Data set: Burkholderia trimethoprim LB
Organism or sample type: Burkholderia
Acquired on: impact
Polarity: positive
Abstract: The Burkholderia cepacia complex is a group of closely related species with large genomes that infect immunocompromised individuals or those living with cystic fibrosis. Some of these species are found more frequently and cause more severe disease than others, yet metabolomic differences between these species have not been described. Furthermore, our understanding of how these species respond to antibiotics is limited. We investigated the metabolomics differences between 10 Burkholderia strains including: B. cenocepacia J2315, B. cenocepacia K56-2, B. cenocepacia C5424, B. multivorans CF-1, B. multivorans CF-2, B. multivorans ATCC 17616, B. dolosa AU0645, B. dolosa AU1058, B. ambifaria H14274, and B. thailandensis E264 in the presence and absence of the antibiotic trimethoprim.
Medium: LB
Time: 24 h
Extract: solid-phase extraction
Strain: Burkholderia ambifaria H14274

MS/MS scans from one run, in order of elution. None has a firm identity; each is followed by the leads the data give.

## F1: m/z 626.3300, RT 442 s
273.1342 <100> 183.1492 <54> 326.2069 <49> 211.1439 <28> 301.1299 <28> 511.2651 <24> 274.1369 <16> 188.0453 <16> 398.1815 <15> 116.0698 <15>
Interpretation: C31H44N7O7+; most likely C31H43N7O7 as [M+H]+. No structure assigned.
Fragment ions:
116.0698: C5H10NO2+
188.0453: C9H6N3O2+
211.1439: C11H19N2O2+
273.1342: C14H17N4O2+
398.1815: C20H24N5O4+
511.2651: C26H35N6O5+ (loss of C5H9NO2)

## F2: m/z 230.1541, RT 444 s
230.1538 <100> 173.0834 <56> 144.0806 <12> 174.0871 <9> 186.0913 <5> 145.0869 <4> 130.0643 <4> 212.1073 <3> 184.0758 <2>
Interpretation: [M+H]+ of C15H19NO; best candidate, uncertain: 3-Methyl-2-pentyl-1H-quinolin-4-one, CCCCCc1[nH]c2ccccc2c(=O)c1C.
Fragment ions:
130.0643: C9H8N+ (loss of C6H12O)
144.0806: C10H10N+ (loss of C5H10O)
173.0834: C11H11NO+•
186.0913: C12H12NO+ (loss of C3H8)
230.1538: precursor
Chance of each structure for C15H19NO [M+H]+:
3-Methyl-2-pentyl-1H-quinolin-4-one, CCCCCc1[nH]c2ccccc2c(=O)c1C (61%)
1-Methyl-2-pentyl-4(1H)-quinolinone, CCCCCc1cc(=O)c2ccccc2n1C (4%)
2-methyl-3-pentyl-1H-quinolin-4-one, CCCCCc1c(C)[nH]c2ccccc2c1=O (4%)
none of these (31%)

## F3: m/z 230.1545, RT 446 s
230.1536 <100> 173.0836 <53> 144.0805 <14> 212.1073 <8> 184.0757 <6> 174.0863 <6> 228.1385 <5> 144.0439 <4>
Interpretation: [M+H]+ of C15H19NO; best candidate, uncertain: 3-Methyl-2-pentyl-1H-quinolin-4-one, CCCCCc1[nH]c2ccccc2c(=O)c1C.
Fragment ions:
144.0439: C9H6NO+ (loss of C6H14)
144.0805: C10H10N+ (loss of C5H10O)
173.0836: C11H11NO+•
230.1536: precursor
Chance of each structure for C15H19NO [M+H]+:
3-Methyl-2-pentyl-1H-quinolin-4-one, CCCCCc1[nH]c2ccccc2c(=O)c1C (56%)
2-methyl-3-pentyl-1H-quinolin-4-one, CCCCCc1c(C)[nH]c2ccccc2c1=O (12%)
4-methoxy-2-pentylquinoline, CCCCCc1cc(OC)c2ccccc2n1 (5%)
1-Methyl-2-pentyl-4(1H)-quinolinone, CCCCCc1cc(=O)c2ccccc2n1C (4%)
none of these (23%)

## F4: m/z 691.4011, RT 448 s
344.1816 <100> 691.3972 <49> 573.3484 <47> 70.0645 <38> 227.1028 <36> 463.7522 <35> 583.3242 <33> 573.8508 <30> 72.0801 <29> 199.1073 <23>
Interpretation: By mass alone: 72.0801 C4H10N+, 70.0645 C4H8N+. Possible markers: 70.0645 (proline immonium).

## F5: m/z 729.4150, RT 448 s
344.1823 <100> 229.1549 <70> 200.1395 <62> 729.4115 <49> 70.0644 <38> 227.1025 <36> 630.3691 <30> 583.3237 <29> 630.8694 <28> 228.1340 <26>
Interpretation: By mass alone: 70.0644 C4H8N+. Possible markers: 70.0644 (proline immonium).

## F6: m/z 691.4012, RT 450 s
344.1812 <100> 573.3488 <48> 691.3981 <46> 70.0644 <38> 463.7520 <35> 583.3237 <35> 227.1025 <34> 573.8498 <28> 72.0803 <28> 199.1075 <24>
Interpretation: By mass alone: 72.0803 C4H10N+, 70.0644 C4H8N+. Possible markers: 70.0644 (proline immonium).

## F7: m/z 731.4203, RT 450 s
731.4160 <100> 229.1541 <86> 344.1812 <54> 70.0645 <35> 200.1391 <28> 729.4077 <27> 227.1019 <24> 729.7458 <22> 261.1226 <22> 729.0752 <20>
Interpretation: By mass alone: 70.0645 C4H8N+. Possible markers: 70.0645 (proline immonium).

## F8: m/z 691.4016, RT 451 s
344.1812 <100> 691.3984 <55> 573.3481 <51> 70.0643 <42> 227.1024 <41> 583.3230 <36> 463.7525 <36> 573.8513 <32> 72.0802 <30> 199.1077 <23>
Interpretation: By mass alone: 72.0802 C4H10N+, 70.0643 C4H8N+. Possible markers: 70.0643 (proline immonium).

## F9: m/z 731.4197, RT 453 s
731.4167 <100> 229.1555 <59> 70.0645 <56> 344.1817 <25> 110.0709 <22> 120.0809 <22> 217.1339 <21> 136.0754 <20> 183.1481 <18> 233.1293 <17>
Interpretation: By mass alone: 136.0754 C8H10NO+, 120.0809 C8H10N+, 110.0709 C5H8N3+, 70.0645 C4H8N+. Possible markers: 136.0754 (tyrosine immonium), 120.0809 (phenylalanine immonium), 110.0709 (histidine immonium).

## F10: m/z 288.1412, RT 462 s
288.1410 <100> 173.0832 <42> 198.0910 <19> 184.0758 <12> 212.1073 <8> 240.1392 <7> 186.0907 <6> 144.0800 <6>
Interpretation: Formula candidates: C17H22NOS+, score 0.70. The first would be C17H21NOS as [M+H]+. If C17H22NOS+: peaks explained: 212.1073 C14H14NO+, 198.0910 C13H12NO+, 186.0907 C12H12NO+, 184.0758 C12H10NO+, 144.0800 C10H10N+.

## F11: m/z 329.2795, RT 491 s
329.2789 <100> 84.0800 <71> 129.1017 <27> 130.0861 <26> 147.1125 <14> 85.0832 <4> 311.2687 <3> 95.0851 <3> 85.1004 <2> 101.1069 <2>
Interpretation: [M+H]+ of C18H36N2O3; a weak lead is Lauroyl Lysine, CCCCCCCCCCCC(=O)NCCCCC(N)C(=O)O or something close to it.
Fragment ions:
84.0800: C5H10N+
95.0851: C7H11+
129.1017: C6H13N2O+
130.0861: C6H12NO2+ (loss of C12H25NO)
147.1125: C6H15N2O2+ (loss of C12H22O)
311.2687: C18H35N2O2+ (loss of H2O)
329.2789: precursor
Chance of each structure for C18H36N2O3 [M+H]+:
Lauroyl Lysine, CCCCCCCCCCCC(=O)NCCCCC(N)C(=O)O (63%)
Lys-C12:0, CCCCCCCCCCCC(=O)NC(CCCCN)C(=O)O (10%)
none of these (27%)

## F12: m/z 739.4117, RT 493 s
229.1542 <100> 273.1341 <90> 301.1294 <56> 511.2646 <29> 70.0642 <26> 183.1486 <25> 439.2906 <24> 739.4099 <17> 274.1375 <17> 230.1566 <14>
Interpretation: C37H55N8O8+; most likely C37H54N8O8 as [M+H]+. No structure assigned.
Fragment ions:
70.0642: C4H8N+
229.1542: C11H21N2O3+
273.1341: C14H17N4O2+
301.1294: C15H17N4O3+
511.2646: C26H35N6O5+
739.4099: precursor

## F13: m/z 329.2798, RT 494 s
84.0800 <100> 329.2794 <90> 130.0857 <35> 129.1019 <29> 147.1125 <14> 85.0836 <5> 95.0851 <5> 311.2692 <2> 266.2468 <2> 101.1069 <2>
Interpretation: [M+H]+ of C18H36N2O3; a weak lead is Lauroyl Lysine, CCCCCCCCCCCC(=O)NCCCCC(N)C(=O)O or something close to it.
Fragment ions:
84.0800: C5H10N+
95.0851: C7H11+
129.1019: C6H13N2O+
130.0857: C6H12NO2+ (loss of C12H25NO)
147.1125: C6H15N2O2+ (loss of C12H22O)
329.2794: precursor
Chance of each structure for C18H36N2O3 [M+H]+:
Lauroyl Lysine, CCCCCCCCCCCC(=O)NCCCCC(N)C(=O)O (64%)
Lys-C12:0, CCCCCCCCCCCC(=O)NC(CCCCN)C(=O)O (10%)
none of these (26%)

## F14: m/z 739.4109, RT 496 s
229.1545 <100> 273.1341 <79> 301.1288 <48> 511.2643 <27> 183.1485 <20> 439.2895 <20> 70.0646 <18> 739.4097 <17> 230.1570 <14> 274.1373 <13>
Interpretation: C37H55N8O8+; most likely C37H54N8O8 as [M+H]+. No structure assigned.
Fragment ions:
70.0646: C4H8N+
229.1545: C11H21N2O3+
273.1341: C14H17N4O2+
439.2895: C22H39N4O5+
511.2643: C26H35N6O5+
739.4097: precursor

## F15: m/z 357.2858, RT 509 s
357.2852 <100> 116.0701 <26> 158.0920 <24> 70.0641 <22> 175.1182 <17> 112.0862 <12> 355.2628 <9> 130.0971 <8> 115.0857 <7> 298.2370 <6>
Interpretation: [M+H]+ of C18H36N4O3; a weak lead is Arg-C12:0, CCCCCCCCCCCC(=O)NC(CCCNC(=N)N)C(=O)O or something close to it.
Fragment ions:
70.0641: C4H8N+
112.0862: C5H10N3+
115.0857: C5H11N2O+
116.0701: C5H10NO2+
130.0971: C5H12N3O+
158.0920: C6H12N3O2+ (loss of C12H25NO)
175.1182: C6H15N4O2+ (loss of C12H22O)
298.2370: C17H32NO3+ (loss of CH5N3)
357.2852: precursor
Chance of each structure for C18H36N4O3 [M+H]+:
Arg-C12:0, CCCCCCCCCCCC(=O)NC(CCCNC(=N)N)C(=O)O (68%)
none of these (32%)
